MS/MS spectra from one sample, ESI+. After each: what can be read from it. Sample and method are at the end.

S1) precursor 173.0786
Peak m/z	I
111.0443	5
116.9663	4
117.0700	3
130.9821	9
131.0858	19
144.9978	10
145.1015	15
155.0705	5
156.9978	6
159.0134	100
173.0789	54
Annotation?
Best ion formula, uncertain: C6H14NaO4+. Another ion of the same compound would help confirm this. Retention 1158 s.

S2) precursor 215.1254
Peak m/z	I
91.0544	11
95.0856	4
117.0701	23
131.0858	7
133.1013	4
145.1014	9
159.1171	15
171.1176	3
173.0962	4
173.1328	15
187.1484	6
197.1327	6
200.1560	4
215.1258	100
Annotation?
No formula scored well. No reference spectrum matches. Retention 1158 s.

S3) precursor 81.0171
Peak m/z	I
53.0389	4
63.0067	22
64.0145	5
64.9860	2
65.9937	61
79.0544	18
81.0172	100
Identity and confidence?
Neutral losses: H2O to 63.0067. No formula scored well. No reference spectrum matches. Retention 1157 s.

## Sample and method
Instrument: Q Exactive HF
Sample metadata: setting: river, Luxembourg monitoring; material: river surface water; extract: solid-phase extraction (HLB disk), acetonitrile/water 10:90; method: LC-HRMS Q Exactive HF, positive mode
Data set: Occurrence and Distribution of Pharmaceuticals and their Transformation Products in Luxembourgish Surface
